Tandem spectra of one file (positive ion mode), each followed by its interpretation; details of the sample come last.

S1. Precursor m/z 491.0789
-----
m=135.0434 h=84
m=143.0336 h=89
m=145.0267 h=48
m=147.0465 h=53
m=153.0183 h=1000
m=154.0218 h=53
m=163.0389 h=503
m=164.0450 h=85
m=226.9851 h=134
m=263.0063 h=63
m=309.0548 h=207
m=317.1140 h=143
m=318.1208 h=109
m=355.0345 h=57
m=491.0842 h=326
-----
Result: Best ion formula, uncertain: C20H20NaO13+. Confidence 0.57. Elutes at 170 s.
Annotated peaks: m/z 135.0434 C8H7O2+ | m/z 143.0336 C6H7O4+ | m/z 145.0267 C7H6NaO2+ | m/z 153.0183 C7H5O4+ | m/z 163.0389 C9H7O3+ | m/z 491.0842 C20H20NaO13+ precursor

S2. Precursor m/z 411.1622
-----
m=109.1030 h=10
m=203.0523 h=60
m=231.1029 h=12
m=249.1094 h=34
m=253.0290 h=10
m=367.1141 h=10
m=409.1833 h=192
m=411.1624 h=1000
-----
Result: Ion formula C18H28NaO9+; adduct and structure open. This scan alone may not settle the call. Elutes at 151 s.

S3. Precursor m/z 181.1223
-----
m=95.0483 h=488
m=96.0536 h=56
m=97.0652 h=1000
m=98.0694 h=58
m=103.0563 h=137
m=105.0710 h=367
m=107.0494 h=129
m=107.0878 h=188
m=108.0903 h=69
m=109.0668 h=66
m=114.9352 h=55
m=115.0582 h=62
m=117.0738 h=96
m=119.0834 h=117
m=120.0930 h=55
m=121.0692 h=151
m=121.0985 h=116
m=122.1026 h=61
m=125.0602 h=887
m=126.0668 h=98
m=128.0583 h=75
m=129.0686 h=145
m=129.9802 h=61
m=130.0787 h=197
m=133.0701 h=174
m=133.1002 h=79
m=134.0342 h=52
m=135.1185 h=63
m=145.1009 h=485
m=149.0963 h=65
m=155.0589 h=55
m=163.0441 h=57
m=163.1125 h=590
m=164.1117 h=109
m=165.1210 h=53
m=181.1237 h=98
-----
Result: Likely formula C11H16O2 ([M+H]+, ion C11H17O2+). Confidence 0.85. Elutes at 170 s.
Annotated peaks: m/z 95.0483 C6H7O+ | m/z 97.0652 C6H9O+ | m/z 105.0710 C8H9+ | m/z 107.0494 C7H7O+ | m/z 125.0602 C7H9O2+ | m/z 130.0787 C10H10+• | m/z 145.1009 C11H13+ | m/z 149.0963 C10H13O+ | m/z 163.1125 C11H15O+ | m/z 181.1237 C11H17O2+ precursor

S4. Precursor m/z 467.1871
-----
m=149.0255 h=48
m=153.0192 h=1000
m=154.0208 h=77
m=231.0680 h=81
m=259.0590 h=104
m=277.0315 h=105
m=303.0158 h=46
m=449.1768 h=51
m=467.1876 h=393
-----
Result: Best ion formula, uncertain: C21H32NaO10+. Confidence 0.66. Elutes at 108 s.
Annotated peaks: m/z 153.0192 C7H5O4+ | m/z 259.0590 C12H12NaO5+ | m/z 277.0315 C11H10NaO7+ | m/z 449.1768 C21H30NaO9+ | m/z 467.1876 C21H32NaO10+ precursor

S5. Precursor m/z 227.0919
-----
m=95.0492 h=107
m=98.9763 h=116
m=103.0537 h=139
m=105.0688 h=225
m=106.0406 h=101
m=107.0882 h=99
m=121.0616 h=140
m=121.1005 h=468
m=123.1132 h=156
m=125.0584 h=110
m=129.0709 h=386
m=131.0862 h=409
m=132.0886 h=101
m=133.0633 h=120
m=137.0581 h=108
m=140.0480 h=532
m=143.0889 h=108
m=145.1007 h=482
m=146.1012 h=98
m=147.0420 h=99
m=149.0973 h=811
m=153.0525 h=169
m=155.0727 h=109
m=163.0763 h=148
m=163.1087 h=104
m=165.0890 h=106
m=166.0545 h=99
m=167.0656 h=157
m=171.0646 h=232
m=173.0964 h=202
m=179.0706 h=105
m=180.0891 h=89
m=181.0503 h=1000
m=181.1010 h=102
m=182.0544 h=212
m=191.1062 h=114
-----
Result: Best ion formula, uncertain: C11H15O5+. This scan alone may not settle the call. Elutes at 148 s.

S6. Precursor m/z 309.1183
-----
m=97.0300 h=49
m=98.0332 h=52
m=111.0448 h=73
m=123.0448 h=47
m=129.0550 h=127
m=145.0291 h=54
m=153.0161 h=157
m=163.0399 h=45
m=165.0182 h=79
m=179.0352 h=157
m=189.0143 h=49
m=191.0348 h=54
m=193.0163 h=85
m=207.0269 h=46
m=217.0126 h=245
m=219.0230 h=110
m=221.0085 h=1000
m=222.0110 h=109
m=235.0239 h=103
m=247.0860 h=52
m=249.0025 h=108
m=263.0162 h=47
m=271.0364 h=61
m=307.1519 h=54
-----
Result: Losses from the precursor: C6H12O6 to 129.0550. Small ions: 129.0550 C6H9O3+, 111.0448 C6H7O2+. No formula scored well. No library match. Elutes at 161 s.

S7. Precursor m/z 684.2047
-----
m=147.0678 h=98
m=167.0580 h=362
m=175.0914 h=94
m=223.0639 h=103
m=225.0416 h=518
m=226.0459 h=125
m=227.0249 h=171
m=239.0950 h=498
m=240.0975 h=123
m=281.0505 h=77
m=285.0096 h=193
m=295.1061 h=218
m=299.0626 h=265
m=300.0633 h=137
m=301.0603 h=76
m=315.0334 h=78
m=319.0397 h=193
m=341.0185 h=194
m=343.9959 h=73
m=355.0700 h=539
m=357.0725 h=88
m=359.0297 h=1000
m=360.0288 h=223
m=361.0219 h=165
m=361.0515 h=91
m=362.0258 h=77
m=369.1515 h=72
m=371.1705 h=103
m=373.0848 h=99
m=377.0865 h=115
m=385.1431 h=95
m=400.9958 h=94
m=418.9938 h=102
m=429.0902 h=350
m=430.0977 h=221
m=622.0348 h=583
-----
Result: Reads as siloxane background ion. Confidence 0.95. Elutes at 76 s.

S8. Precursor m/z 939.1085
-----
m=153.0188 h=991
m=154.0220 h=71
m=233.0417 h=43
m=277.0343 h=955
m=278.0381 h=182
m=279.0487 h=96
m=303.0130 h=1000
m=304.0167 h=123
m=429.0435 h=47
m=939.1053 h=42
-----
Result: Likely formula C41H30O26 ([M+H]+, ion C41H31O26+). Class: Tannins. Confidence 0.96. Elutes at 173 s.
Annotated peaks: m/z 153.0188 C7H5O4+ | m/z 277.0343 C13H9O7+ | m/z 429.0435 C20H13O11+ | m/z 939.1053 C41H31O26+ precursor
Ranked candidates for C41H30O26 [M+H]+: 0.24 Tellimagrandin II, O=C(OC1OC2COC(=O)c3cc(O)c(O)c(O)c3-c3c(cc(O)c(O)c3O)C(=O)OC2C(OC(=O)c2cc(O)c(O)c(O)c2)C1OC(=O)c1cc(O)c(O)c(O)c1)c1cc(O)c(O)c(O)c1 | 0.03 O=C(OCC1OC(OC(=O)c2cc(O)c(O)c(O)c2)C2OC(=O)c3cc(O)c(O)c(O)c3-c3c(cc(O)c(O)c3O)C(=O)OC2C1OC(=O)c1cc(O)c(O)c(O)c1)c1cc(O)c(O)c(O)c1 | 0.73 none of these

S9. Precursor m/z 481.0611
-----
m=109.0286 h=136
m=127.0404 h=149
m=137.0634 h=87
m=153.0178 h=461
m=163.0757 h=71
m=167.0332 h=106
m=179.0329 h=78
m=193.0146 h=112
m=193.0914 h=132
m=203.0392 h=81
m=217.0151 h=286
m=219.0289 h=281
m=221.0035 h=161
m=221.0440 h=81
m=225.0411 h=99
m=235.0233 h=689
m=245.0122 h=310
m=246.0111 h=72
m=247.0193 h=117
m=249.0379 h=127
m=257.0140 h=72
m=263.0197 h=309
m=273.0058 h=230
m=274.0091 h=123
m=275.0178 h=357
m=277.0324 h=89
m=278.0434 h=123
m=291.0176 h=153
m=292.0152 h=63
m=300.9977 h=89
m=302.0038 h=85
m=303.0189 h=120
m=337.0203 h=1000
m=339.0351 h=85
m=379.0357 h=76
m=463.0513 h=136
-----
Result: Best ion formula, uncertain: C20H17O14+. Confidence 0.59. Elutes at 146 s.
Annotated peaks: m/z 109.0286 C6H5O2+ | m/z 153.0178 C7H5O4+ | m/z 163.0757 C10H11O2+ | m/z 167.0332 C8H7O4+ | m/z 219.0289 C11H7O5+ | m/z 221.0440 C11H9O5+ | m/z 235.0233 C11H7O6+ | m/z 257.0140 C6H9O11+ | m/z 263.0197 C12H7O7+ | m/z 275.0178 C13H7O7+ | m/z 278.0434 C13H10O7+• | m/z 337.0203 C14H9O10+ | m/z 339.0351 C14H11O10+ | m/z 463.0513 C20H15O13+

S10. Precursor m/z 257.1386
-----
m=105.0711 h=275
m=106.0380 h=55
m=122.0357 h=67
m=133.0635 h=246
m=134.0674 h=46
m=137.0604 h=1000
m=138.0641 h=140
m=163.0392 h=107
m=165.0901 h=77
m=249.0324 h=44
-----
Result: Best ion formula, uncertain: C13H21O5+. This scan alone may not settle the call. Confidence 0.79. Elutes at 151 s.
Annotated peaks: m/z 137.0604 C8H9O2+

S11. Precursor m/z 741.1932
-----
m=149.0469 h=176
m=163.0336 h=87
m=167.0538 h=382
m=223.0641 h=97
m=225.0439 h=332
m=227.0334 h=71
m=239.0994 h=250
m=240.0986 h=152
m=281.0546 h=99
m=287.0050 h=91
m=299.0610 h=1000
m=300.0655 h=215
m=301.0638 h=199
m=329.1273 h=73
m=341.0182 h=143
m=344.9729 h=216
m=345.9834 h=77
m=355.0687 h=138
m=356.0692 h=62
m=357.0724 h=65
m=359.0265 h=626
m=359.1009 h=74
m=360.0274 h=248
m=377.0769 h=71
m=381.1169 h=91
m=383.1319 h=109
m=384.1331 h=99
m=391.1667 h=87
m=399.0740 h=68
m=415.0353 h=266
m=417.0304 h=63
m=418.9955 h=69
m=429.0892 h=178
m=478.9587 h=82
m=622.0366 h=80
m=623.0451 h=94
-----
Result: Reads as siloxane background ion. Confidence 0.95. Elutes at 77 s.

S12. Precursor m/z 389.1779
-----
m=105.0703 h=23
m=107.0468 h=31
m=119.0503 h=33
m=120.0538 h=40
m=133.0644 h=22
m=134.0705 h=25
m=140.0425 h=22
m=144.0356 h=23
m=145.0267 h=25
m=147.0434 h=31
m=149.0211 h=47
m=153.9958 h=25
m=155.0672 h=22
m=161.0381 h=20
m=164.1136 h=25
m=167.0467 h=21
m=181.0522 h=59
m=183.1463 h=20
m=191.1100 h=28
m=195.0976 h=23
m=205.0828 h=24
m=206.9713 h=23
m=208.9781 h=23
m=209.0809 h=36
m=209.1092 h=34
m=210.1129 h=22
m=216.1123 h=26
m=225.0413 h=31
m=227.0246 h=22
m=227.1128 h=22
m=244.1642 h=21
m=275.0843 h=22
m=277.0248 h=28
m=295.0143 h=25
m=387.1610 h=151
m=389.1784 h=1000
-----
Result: Best ion formula, uncertain: C16H30NaO9+. Elutes at 123 s.

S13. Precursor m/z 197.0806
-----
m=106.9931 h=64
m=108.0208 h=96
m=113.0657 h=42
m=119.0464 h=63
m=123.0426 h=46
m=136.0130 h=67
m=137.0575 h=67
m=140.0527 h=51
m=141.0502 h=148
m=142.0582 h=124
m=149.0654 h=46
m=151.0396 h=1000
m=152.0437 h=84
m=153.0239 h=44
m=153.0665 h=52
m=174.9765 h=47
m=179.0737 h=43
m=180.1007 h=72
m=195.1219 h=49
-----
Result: Likely formula C10H12O4 ([M+H]+, ion C10H13O4+). Class: Benzene and substituted derivatives. Confidence 0.89. Elutes at 132 s.
Annotated peaks: m/z 151.0396 C8H7O3+

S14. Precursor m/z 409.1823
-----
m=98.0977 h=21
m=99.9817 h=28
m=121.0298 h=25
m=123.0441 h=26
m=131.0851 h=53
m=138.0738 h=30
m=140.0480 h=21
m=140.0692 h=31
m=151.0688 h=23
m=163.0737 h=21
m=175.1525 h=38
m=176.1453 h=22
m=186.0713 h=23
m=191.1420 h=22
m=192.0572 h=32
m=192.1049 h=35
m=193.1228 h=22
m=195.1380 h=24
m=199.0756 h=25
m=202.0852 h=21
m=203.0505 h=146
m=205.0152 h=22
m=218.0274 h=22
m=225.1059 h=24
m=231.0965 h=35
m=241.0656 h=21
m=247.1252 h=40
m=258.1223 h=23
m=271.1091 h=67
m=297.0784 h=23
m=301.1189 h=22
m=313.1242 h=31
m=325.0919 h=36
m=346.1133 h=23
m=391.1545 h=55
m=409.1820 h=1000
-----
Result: Best ion formula, uncertain: C19H30NaO8+. This scan alone may not settle the call. Elutes at 146 s.

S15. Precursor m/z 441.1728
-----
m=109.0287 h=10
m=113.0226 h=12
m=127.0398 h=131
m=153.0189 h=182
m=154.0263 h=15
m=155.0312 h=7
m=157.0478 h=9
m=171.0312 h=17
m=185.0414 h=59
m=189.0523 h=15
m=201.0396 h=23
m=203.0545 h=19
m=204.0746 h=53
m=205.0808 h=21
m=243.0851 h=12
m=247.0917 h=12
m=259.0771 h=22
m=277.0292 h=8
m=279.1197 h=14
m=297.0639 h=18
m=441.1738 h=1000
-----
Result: Small ions: 127.0398 C6H7O3+, 109.0287 C6H5O2+. No formula scored well. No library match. Elutes at 149 s.

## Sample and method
Species: Acer (maple)
MS platform: maXis
Method: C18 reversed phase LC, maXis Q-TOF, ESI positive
Material: maple leaves
Extract: dichloromethane-methanol (2:1)
Data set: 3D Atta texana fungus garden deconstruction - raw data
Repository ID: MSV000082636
